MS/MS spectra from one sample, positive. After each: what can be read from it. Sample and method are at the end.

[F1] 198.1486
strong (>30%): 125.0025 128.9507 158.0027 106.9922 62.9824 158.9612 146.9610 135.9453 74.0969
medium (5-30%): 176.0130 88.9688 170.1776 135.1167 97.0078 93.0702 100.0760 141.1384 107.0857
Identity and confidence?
Ion formula probably C11H20NO2+. This scan alone may not settle the call. Much of the strong signal is not assigned to this ion. Retention 194 s.

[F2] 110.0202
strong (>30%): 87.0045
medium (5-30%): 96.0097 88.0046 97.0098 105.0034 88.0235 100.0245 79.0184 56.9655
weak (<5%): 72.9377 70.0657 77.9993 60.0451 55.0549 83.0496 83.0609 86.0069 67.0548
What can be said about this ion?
Probably not a sample metabolite as such: magnesium adduct ion, MgC2H4N3O+. Retention 195 s.

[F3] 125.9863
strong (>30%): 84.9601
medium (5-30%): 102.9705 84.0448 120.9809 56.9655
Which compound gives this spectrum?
Probably not a sample metabolite as such: calcium adduct ion, CaC3H4NO2+. Retention 199 s.

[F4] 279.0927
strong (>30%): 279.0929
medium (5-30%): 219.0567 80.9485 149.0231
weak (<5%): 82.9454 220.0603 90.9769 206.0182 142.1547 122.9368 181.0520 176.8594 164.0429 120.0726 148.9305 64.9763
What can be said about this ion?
Composition C18H16OP+; not identified further. This scan alone may not settle the call. Retention 201 s.

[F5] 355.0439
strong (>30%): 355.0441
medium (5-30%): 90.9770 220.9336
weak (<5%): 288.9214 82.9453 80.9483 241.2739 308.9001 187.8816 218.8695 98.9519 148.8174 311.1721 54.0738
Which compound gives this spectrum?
Likely inorganic or metal-containing ion. Retention 202 s.

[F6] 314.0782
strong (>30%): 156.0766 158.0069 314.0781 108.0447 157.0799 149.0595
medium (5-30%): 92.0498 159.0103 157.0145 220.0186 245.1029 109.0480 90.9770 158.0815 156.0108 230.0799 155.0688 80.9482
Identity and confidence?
Low-mass fragments fit 156.0766 C6H10N3O2+, 108.0447 C6H6NO+, 92.0498 C6H6N+. No confident formula. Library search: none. Retention 202 s.

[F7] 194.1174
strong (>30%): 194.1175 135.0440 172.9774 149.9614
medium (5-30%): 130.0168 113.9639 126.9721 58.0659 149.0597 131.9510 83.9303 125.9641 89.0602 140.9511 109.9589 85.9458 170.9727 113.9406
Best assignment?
Composition C11H16NO2+; not identified further. This scan alone may not settle the call. Retention 205 s.

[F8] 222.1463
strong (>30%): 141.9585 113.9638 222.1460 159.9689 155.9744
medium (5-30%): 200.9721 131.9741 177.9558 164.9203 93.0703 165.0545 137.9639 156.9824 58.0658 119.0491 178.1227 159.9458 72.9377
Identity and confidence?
Composition C11H21NNaO2+; not identified further. This ion alone may not settle the call. Much of the strong signal is not assigned to this ion. Retention 205 s.

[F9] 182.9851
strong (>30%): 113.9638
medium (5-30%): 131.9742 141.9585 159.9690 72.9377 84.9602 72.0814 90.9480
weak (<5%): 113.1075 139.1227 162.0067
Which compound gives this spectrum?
Likely inorganic or metal-containing ion. Retention 214 s.

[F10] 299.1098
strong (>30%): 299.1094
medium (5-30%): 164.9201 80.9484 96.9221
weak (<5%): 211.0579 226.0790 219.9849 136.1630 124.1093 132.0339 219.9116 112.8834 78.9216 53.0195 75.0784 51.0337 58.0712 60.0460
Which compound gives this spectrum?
Composition C12H20NaO7+; not identified further. This ion alone may not settle the call. Retention 216 s.

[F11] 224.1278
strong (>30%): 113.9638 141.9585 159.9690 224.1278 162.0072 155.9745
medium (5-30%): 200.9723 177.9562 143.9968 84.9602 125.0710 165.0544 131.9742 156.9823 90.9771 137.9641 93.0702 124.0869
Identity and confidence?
Ion formula probably C12H18NO3+. This spectrum alone may not be enough to confirm it. Much of the strong signal is not assigned to this ion. Retention 217 s.

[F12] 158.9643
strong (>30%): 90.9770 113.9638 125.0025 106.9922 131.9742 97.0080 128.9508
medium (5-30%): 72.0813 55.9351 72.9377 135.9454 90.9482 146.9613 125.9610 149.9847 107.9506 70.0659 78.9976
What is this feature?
Likely inorganic or metal-containing ion. This scan alone may not settle the call. Retention 218 s.

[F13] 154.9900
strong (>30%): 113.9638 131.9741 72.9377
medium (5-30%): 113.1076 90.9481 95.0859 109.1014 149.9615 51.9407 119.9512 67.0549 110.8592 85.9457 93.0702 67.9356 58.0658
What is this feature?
Probably not a sample metabolite as such: iron adduct ion, FeC4H7N2O+. Retention 220 s.

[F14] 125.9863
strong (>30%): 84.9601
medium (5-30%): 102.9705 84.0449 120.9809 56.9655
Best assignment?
Probably not a sample metabolite as such: calcium adduct ion, CaC3H4NO2+. Retention 220 s.

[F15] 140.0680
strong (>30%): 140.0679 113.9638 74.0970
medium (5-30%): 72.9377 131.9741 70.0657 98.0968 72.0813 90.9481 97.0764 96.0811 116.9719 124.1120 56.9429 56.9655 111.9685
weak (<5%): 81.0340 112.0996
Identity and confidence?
No confident formula. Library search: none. Retention 221 s.

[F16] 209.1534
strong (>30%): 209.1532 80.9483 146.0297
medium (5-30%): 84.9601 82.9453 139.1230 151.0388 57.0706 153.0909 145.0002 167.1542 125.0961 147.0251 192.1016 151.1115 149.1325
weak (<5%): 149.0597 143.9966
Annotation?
Composition C13H21O2+; not identified further. This scan alone may not settle the call. Much of the strong signal is not assigned to this ion. Retention 223 s.

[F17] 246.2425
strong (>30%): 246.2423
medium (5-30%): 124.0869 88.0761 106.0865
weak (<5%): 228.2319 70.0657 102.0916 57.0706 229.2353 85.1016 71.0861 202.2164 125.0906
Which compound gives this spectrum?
Composition C14H32NO2+; not identified further. Retention 225 s.
Peak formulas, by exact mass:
57.0706 C4H9+ (loss of C10H23NO2)
71.0861 C5H11+ (loss of C9H21NO2)
85.1016 C6H13+ (loss of C8H19NO2)
202.2164 C12H28NO+ (loss of C2H4O)
228.2319 C14H30NO+ (loss of H2O)
246.2423 precursor

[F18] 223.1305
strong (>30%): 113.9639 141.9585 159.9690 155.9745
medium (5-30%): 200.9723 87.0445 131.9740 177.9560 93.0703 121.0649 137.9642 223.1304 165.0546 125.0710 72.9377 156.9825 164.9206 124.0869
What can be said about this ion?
Ion formula probably C11H20NaO3+. This ion alone may not settle the call. Much of the strong signal is not assigned to this ion. Retention 226 s.

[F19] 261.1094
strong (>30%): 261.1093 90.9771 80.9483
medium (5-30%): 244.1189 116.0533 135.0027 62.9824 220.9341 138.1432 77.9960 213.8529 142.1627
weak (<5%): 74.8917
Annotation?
Composition C13H18NaO4+; not identified further. This ion alone may not settle the call. Much of the strong signal is not assigned to this ion. Retention 228 s.

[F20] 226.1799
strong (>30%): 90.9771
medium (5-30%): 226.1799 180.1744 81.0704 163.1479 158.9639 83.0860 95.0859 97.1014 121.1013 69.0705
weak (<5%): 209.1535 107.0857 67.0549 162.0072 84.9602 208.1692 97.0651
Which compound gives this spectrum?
Ion formula probably C13H24NO2+. Much of the strong signal is not assigned to this ion. Retention 229 s.

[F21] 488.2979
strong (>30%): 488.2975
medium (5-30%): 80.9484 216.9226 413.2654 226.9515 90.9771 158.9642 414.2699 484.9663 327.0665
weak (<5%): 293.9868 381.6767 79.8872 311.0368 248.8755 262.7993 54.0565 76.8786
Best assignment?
Composition C26H43NNaO6+; not identified further. This ion alone may not settle the call. Retention 234 s.

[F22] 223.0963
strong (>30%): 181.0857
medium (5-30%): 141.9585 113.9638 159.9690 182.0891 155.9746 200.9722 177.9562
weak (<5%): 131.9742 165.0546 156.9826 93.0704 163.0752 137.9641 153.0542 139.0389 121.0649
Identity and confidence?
C12H15O4+; most likely C12H14O4 as [M+H]+. No structure assigned. Retention 235 s.
Peak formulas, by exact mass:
181.0857 C10H13O3+ (loss of C2H2O)
Structure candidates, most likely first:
CMPF, CCCc1oc(CCC(=O)O)c(C(=O)O)c1C as [M+H-H2O]+: 10%
(5-hydroxy-4-methoxy-2-prop-1-enylphenyl) acetate, CC=Cc1cc(OC)c(O)cc1OC(C)=O as [M+H]+: 5%
6-hydroxy-7-methoxy-4,4-dimethyl-3H-chromen-2-one, COc1cc2c(cc1O)C(C)(C)CC(=O)O2 as [M+H]+: 3%
5,7-dimethoxy-4-methyl-3,4-dihydrochromen-2-one, COc1cc(OC)c2c(c1)OC(=O)CC2C as [M+H]+: 3%
something else: 79%

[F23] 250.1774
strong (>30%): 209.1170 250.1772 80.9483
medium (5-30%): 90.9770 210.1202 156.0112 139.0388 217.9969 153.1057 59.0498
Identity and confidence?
Composition C13H25NNaO2+; not identified further. This ion alone may not settle the call. Much of the strong signal is not assigned to this ion. Retention 235 s.

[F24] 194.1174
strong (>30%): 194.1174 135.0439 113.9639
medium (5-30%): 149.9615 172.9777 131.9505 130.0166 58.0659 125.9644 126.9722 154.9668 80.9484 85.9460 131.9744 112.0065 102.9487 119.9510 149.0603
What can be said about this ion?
Composition C11H16NO2+; not identified further. This scan alone may not settle the call. Retention 236 s.

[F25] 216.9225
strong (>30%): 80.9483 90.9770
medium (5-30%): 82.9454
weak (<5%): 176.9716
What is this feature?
Probably not a sample metabolite as such: salt cluster ion, C2O2ClF3Na3+. Retention 238 s.

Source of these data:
Source: Homo sapiens
Instrument: Q Exactive
Run details: material: blood plasma
Project: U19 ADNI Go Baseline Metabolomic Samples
